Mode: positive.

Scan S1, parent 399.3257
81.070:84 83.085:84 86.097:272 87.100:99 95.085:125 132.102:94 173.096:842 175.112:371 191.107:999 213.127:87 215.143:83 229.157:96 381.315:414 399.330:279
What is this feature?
Mass differences fit H2O to 381.315. Fragments with one fitting formula: 132.102 C6H14NO2+, 95.085 C7H11+, 86.097 C5H12N+, 83.085 C6H11+, 81.070 C6H9+. Possible markers: 86.097 (leucine or isoleucine immonium). Retention 503 s.

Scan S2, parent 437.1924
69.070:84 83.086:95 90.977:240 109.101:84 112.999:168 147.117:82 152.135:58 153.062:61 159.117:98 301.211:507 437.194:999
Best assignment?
Ion formula probably C24H30NaO6+. This ion alone may not settle the call. Retention 497 s.

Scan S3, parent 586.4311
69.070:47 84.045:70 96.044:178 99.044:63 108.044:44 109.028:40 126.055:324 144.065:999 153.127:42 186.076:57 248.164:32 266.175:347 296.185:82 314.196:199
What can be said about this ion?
Ion formula probably C32H60NO8+. Retention 449 s.
Peaks:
  69.070 = C5H9+
  84.045 = C4H6NO+
  96.044 = C5H6NO+
  99.044 = C5H7O2+
  108.044 = C6H6NO+
  126.055 = C6H8NO2+
  144.065 = C6H10NO3+
  153.127 = C10H17O+
  186.076 = C8H12NO4+
  266.175 = C15H24NO3+
  296.185 = C16H26NO4+
  314.196 = C16H28NO5+

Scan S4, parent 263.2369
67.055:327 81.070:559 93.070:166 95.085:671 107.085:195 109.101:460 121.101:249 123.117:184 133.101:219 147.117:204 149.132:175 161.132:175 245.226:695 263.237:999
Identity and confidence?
The ion is C18H31O+. Retention 483 s.
Peaks:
  67.055 = C5H7+
  81.070 = C6H9+
  93.070 = C7H9+
  95.085 = C7H11+
  107.085 = C8H11+
  109.101 = C8H13+
  123.117 = C9H15+
  133.101 = C10H13+
  147.117 = C11H15+
  149.132 = C11H17+
  161.132 = C12H17+
  245.226 = C18H29+ (H2O lost)
  263.237 = C18H31O+ precursor

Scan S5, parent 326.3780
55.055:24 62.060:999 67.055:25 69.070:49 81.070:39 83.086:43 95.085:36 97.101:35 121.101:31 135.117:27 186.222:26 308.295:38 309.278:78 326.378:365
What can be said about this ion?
The ion is C22H48N+. This scan alone may not settle the call. Much of the strong signal is not assigned to this ion. Retention 449 s.

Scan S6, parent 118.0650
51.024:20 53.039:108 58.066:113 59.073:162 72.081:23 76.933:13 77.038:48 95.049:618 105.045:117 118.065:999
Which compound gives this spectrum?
Ion formula probably C8H8N+. Retention 481 s.

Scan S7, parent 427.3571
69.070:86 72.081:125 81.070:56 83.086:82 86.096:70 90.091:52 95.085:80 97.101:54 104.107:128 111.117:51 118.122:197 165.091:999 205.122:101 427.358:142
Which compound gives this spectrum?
Ion formula probably C29H47O2+. Retention 461 s.
Chance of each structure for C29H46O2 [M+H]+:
  CC(C)=CCCC(C)=CCCC(C)CCCC1(C)CCc2c(C)c(O)c(C)c(C)c2O1 29%
  C=CC(C(C)CCC=C(C)CCCC(C)C)C1(C)CCc2c(C)c(O)c(C)c(C)c2O1 5%
  Cc1c(C)c2c(c(C)c1O)CCC(C)(CCCC(C)CC=CC(C)C=CCC(C)C)O2 4%
  other 62%
Peaks:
  69.070 = C5H9+
  81.070 = C6H9+
  83.086 = C6H11+
  95.085 = C7H11+
  97.101 = C7H13+
  111.117 = C8H15+
  165.091 = C10H13O2+
  205.122 = C13H17O2+
  427.358 = C29H47O2+ precursor

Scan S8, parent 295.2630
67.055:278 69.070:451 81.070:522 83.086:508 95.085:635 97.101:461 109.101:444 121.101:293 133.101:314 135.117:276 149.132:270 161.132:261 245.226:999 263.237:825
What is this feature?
Tentatively the lipid FA 18:1;O methyl ester (C19H36O3, [M+H-H2O]+). Retention 457 s.
Peaks:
  67.055 = C5H7+
  69.070 = C5H9+
  81.070 = C6H9+
  83.086 = C6H11+
  95.085 = C7H11+
  97.101 = C7H13+
  109.101 = C8H13+
  133.101 = C10H13+
  135.117 = C10H15+
  149.132 = C11H17+
  161.132 = C12H17+
  245.226 = C18H29+ (CH6O2 lost)
  263.237 = C18H31O+ (CH4O lost)

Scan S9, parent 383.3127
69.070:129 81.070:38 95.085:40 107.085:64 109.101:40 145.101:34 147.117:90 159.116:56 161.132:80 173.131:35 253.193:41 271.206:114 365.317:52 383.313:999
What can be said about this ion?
Fragments with one fitting formula: 161.132 C12H17+, 147.117 C11H15+, 145.101 C11H13+, 109.101 C8H13+, 107.085 C8H11+, 95.085 C7H11+, 81.070 C6H9+, 69.070 C5H9+. Retention 455 s.

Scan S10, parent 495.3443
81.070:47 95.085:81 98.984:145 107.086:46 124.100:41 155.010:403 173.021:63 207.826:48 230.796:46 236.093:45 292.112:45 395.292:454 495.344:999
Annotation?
C30H48NaO4+; most likely C30H48O4 as [M+Na]+. No structure assigned. This scan alone may not settle the call. Retention 463 s.
Chance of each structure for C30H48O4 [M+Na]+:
  27-Hydroxyisomangiferolic acid, CC(CCC=C(CO)C(=O)O)C1CCC2(C)C3CCC4C(C)(C)C(O)CCC45CC35CCC12C 10%
  CC(=CCCC(C)=CCCC1C(C)(O)CCC2C(C)(C)C(=O)CCC12C)CCC=C(C)C(=O)O 6%
  3,22-Dihydroxycycloart-24-en-26-oic acid, CC(=CCC(O)C(C)C1CCC2(C)C3CCC4C(C)(C)C(O)CCC45CC35CCC12C)C(=O)O 3%
  other 81%
Peaks:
  81.070 = C6H9+
  95.085 = C7H11+
  107.086 = C8H11+
  173.021 = C8H6NaO3+
  395.292 = C25H40NaO2+
  495.344 = C30H48NaO4+ precursor

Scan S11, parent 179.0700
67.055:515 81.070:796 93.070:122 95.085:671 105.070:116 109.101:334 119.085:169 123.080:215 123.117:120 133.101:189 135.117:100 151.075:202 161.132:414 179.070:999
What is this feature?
C10H11O3+; most likely C10H10O3 as [M+H]+. No structure assigned. Retention 457 s.
Chance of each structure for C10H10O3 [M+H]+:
  4,7-dimethyl-5,6-dihydro-2-benzofuran-1,3-dione, CC1=C2C(=O)OC(=O)C2=C(C)CC1 15%
  other 85%
Peaks:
  67.055 = C5H7+
  81.070 = C6H9+ (C4H2O3 lost)
  93.070 = C7H9+ (C3H2O3 lost)
  95.085 = C7H11+ (C3O3 lost)
  105.070 = C8H9+ (C2H2O3 lost)
  123.080 = C8H11O+ (C2O2 lost)
  151.075 = C9H11O2+ (CO lost)
  179.070 = C10H11O3+ precursor

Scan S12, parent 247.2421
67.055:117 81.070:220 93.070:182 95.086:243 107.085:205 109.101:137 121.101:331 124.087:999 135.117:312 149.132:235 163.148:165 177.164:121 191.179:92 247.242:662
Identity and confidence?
The ion is C18H31+. Retention 503 s.
Chance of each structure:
  octadeca-7,9,12-trien-6-ol, CCCCCC=CCC=CC=CC(O)CCCCC as [M+H-H2O]+ 16%
  octadeca-9,12,15-trien-8-ol, CCC=CCC=CCC=CC(O)CCCCCCC as [M+H-H2O]+ 8%
  octadeca-3,6,9,12-tetraene, CCC=CCC=CCC=CCC=CCCCCC as [M+H]+ 6%
  other 70%
Peaks:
  67.055 = C5H7+
  81.070 = C6H9+
  93.070 = C7H9+
  95.086 = C7H11+
  107.085 = C8H11+
  109.101 = C8H13+
  135.117 = C10H15+
  149.132 = C11H17+ (C7H14 lost)
  163.148 = C12H19+ (C6H12 lost)
  177.164 = C13H21+ (C5H10 lost)
  191.179 = C14H23+ (C4H8 lost)
  247.242 = C18H31+ precursor

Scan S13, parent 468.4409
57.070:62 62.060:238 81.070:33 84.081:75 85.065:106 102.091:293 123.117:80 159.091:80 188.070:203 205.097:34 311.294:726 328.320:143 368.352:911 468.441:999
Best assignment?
Likely CCCCCCCCCCCCCCCCCC(=O)OCCN1C(C)(C)CC(O)CC1(C)C or a close isomer (C29H57NO3, [M+H]+). Class: Fatty Acyls. Retention 484 s.
Chance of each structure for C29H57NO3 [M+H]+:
  CCCCCCCCCCCCCCCCCC(=O)OCCN1C(C)(C)CC(O)CC1(C)C 71%
  other 29%
Peaks:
  57.070 = C4H9+
  62.060 = C2H8NO+
  84.081 = C5H10N+
  85.065 = C5H9O+
  102.091 = C5H12NO+
  123.117 = C9H15+
  311.294 = C20H39O2+
  328.320 = C20H42NO2+
  368.352 = C23H46NO2+
  468.441 = C29H58NO3+ precursor

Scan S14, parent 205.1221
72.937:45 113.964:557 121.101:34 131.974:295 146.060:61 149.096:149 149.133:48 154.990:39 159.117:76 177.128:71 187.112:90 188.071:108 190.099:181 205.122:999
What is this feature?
The ion is C13H17O2+. This scan alone may not settle the call. Retention 487 s.

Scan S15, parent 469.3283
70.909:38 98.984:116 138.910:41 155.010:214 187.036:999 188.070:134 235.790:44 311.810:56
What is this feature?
Ion formula probably C28H46NaO4+. This ion alone may not settle the call. Retention 496 s.
Peaks:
  187.036 = C9H8NaO3+

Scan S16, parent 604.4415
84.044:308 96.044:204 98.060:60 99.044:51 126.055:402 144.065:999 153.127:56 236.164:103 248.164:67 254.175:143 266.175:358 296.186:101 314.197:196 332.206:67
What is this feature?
Ion formula probably C32H62NO9+. Retention 459 s.
Peaks:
  84.044 = C4H6NO+
  96.044 = C5H6NO+
  98.060 = C5H8NO+
  99.044 = C5H7O2+
  126.055 = C6H8NO2+
  144.065 = C6H10NO3+
  153.127 = C10H17O+
  236.164 = C14H22NO2+
  248.164 = C15H22NO2+
  254.175 = C14H24NO3+
  266.175 = C15H24NO3+
  296.186 = C16H26NO4+
  314.197 = C16H28NO5+
  332.206 = C16H30NO6+

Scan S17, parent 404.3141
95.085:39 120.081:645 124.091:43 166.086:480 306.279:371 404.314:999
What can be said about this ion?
Tentatively the lipid FA 18:1 amide of valine (C23H43NO3, [M+Na]+). This ion alone may not settle the call. Retention 493 s.
Peaks:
  95.085 = C7H11+
  120.081 = C8H10N+
  166.086 = C9H12NO2+
  306.279 = C20H36NO+ (C3H7NaO2 lost)
  404.314 = C23H43NNaO3+ precursor

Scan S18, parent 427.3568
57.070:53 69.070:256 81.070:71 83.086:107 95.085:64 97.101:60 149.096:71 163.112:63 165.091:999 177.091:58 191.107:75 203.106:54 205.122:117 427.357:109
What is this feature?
C29H47O2+; most likely C29H46O2 as [M+H]+. No structure assigned. Retention 484 s.
Chance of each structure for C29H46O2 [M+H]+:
  CC(C)=CCCC(C)=CCCC(C)CCCC1(C)CCc2c(C)c(O)c(C)c(C)c2O1 49%
  other 51%
Peaks:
  57.070 = C4H9+
  69.070 = C5H9+
  81.070 = C6H9+
  83.086 = C6H11+
  95.085 = C7H11+
  97.101 = C7H13+
  149.096 = C10H13O+
  163.112 = C11H15O+
  165.091 = C10H13O2+
  177.091 = C11H13O2+
  191.107 = C12H15O2+
  203.106 = C13H15O2+
  205.122 = C13H17O2+
  427.357 = C29H47O2+ precursor

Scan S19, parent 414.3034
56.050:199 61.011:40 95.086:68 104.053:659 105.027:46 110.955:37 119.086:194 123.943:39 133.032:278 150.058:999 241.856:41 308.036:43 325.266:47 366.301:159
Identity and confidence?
Likely the lipid FA 18:1 amide of methionine (C23H43NO3S, [M+H]+). Retention 487 s.
Peaks:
  56.050 = C3H6N+
  61.011 = C2H5S+
  95.086 = C7H11+
  104.053 = C4H10NS+
  119.086 = C9H11+
  133.032 = C5H9O2S+
  150.058 = C5H12NO2S+
  366.301 = C22H40NO3+ (CH4S lost)

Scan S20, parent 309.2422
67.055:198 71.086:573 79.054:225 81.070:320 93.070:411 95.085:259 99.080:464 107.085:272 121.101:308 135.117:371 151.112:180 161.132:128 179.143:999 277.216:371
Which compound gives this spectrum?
Tentatively the lipid FA 18:3;O methyl ester (C19H32O3, [M+H]+). Retention 450 s.
Peaks:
  67.055 = C5H7+
  71.086 = C5H11+
  79.054 = C6H7+
  81.070 = C6H9+
  93.070 = C7H9+
  95.085 = C7H11+
  99.080 = C6H11O+
  107.085 = C8H11+
  135.117 = C10H15+
  151.112 = C10H15O+
  161.132 = C12H17+
  179.143 = C12H19O+
  277.216 = C18H29O2+ (CH4O lost)

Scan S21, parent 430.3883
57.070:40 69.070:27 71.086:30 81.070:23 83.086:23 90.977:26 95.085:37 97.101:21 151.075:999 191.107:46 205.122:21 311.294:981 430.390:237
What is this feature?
Ion formula probably C25H52NO4+. This scan alone may not settle the call. Retention 455 s.
Chance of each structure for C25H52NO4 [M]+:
  bis(2-hydroxyethyl)-methyl-(2-octadecanoyloxyethyl)azanium, CCCCCCCCCCCCCCCCCC(=O)OCC[N+](C)(CCO)CCO 26%
  other 74%
Peaks:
  151.075 = C9H11O2+
  311.294 = C20H39O2+
  430.390 = C25H52NO4+ precursor

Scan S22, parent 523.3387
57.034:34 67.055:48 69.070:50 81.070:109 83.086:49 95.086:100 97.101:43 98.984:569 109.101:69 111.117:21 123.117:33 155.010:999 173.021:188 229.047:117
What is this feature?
Ion formula probably C26H52O8P+. Retention 452 s.
Peaks:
  67.055 = C5H7+
  69.070 = C5H9+
  81.070 = C6H9+
  83.086 = C6H11+
  95.086 = C7H11+
  97.101 = C7H13+
  98.984 = H4O4P+
  109.101 = C8H13+
  155.010 = C3H8O5P+
  173.021 = C3H10O6P+
  229.047 = C6H14O7P+

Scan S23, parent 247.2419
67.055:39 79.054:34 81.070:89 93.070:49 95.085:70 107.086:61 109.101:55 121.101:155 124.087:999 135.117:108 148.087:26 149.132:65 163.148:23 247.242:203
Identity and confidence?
The ion is C18H31+. Much of the strong signal is not assigned to this ion. Retention 472 s.

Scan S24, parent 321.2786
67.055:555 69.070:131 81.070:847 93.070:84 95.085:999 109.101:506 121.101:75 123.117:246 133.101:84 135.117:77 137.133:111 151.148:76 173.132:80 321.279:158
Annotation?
Tentatively the lipid FA 20:2;O methyl ester (C21H38O3, [M+H-H2O]+). Retention 476 s.
Peaks:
  67.055 = C5H7+
  69.070 = C5H9+
  81.070 = C6H9+
  93.070 = C7H9+
  95.085 = C7H11+
  109.101 = C8H13+
  123.117 = C9H15+
  133.101 = C10H13+
  135.117 = C10H15+
  137.133 = C10H17+
  151.148 = C11H19+
  173.132 = C13H17+
  321.279 = C21H37O2+ precursor

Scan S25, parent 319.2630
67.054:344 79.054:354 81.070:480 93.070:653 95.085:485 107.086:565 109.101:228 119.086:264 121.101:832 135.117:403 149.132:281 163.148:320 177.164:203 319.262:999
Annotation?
Tentatively the lipid FA 20:3;O methyl ester (C21H36O3, [M+H-H2O]+). Retention 458 s.
Peaks:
  67.054 = C5H7+
  79.054 = C6H7+
  81.070 = C6H9+
  93.070 = C7H9+
  95.085 = C7H11+
  107.086 = C8H11+
  109.101 = C8H13+
  119.086 = C9H11+
  135.117 = C10H15+
  149.132 = C11H17+
  163.148 = C12H19+
  177.164 = C13H21+
  319.262 = C21H35O2+ precursor

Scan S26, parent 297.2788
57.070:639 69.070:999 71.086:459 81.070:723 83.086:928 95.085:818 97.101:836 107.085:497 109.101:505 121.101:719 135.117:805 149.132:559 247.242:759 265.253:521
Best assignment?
Tentatively the lipid FA 18:1 methyl ester (C19H36O2, [M+H]+). Retention 478 s.
Peaks:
  57.070 = C4H9+
  69.070 = C5H9+
  71.086 = C5H11+
  81.070 = C6H9+
  83.086 = C6H11+
  95.085 = C7H11+
  97.101 = C7H13+
  107.085 = C8H11+
  109.101 = C8H13+
  135.117 = C10H15+
  149.132 = C11H17+
  247.242 = C18H31+ (CH6O2 lost)
  265.253 = C18H33O+ (CH4O lost)

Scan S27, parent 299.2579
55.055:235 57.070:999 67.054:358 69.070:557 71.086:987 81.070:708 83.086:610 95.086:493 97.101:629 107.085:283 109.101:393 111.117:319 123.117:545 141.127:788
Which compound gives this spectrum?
C18H35O3+; most likely C18H34O3 as [M+H]+. No structure assigned. Retention 492 s.
Chance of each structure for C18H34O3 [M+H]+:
  9-Oxooctadecanoic acid, CCCCCCCCCC(=O)CCCCCCCC(=O)O 30%
  10-Oxooctadecanoic acid, CCCCCCCCC(=O)CCCCCCCCC(=O)O 5%
  FA 18:1+1O, CCCCCCCCC1OC1CCCCCCCC(=O)O 4%
  other 61%
Peaks:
  55.055 = C4H7+
  57.070 = C4H9+
  67.054 = C5H7+
  69.070 = C5H9+
  71.086 = C5H11+
  81.070 = C6H9+
  83.086 = C6H11+
  95.086 = C7H11+
  97.101 = C7H13+
  107.085 = C8H11+
  109.101 = C8H13+
  111.117 = C8H15+
  123.117 = C9H15+
  141.127 = C9H17O+

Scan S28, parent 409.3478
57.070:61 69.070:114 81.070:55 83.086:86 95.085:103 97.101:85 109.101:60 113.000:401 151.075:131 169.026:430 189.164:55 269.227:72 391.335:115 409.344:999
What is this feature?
Ion formula probably C29H45O+. This scan alone may not settle the call. Retention 462 s.
Chance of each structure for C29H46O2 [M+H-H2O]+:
  CC(C)=CCCC(C)C1CCC2C3=C(CCC21C)C1(C)CCC(O)C(C)(C=O)C1CC3 4%
  CC(C)=CCCCC1CC(O)C2(C)C3=CCC4C(C)(CCC(O)C4(C)C)C3=CCC12C 3%
  CC(C)=CCCC(C)C1CCC2(C)C3=C(CCC12C)C1(C)CCC(O)C(C=O)C1CC3 3%
  CC(C)=CCCC(C)C1CCC2C3CC=C4C(C)(C)C(O)CCC4(C)C3CC(=O)C12C 3%
  other 87%
Peaks:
  57.070 = C4H9+
  69.070 = C5H9+
  81.070 = C6H9+
  83.086 = C6H11+
  95.085 = C7H11+
  97.101 = C7H13+
  109.101 = C8H13+
  189.164 = C14H21+
  269.227 = C20H29+
  391.335 = C29H43+ (H2O lost)
  409.344 = C29H45O+ precursor

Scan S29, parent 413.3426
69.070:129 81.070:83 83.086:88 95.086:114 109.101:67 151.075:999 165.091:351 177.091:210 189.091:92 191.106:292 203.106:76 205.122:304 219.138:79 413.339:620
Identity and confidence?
[M+H]+ of C28H44O2; a weak lead is CC(C)=CCCC(C)CCCC(C)=CCCC1(C)CCc2cc(O)c(C)c(C)c2O1 or something close to it. Class: Prenol lipids. Retention 467 s.
Chance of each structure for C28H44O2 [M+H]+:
  CC(C)=CCCC(C)CCCC(C)=CCCC1(C)CCc2cc(O)c(C)c(C)c2O1 37%
  CC(=CCCC1(C)CCc2c(C)c(O)cc(C)c2O1)CCC=C(C)CCCC(C)C 20%
  C=CC(C(C)CCC=C(C)CCCC(C)C)C1(C)CCc2c(C)c(O)cc(C)c2O1 3%
  other 40%
Peaks:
  69.070 = C5H9+
  81.070 = C6H9+
  83.086 = C6H11+
  95.086 = C7H11+
  109.101 = C8H13+
  151.075 = C9H11O2+
  165.091 = C10H13O2+
  177.091 = C11H13O2+
  189.091 = C12H13O2+
  191.106 = C12H15O2+
  203.106 = C13H15O2+
  205.122 = C13H17O2+
  219.138 = C14H19O2+
  413.339 = C28H45O2+ precursor

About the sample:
Source given for the study: environmental samples
Instrument: Q Exactive
Preparation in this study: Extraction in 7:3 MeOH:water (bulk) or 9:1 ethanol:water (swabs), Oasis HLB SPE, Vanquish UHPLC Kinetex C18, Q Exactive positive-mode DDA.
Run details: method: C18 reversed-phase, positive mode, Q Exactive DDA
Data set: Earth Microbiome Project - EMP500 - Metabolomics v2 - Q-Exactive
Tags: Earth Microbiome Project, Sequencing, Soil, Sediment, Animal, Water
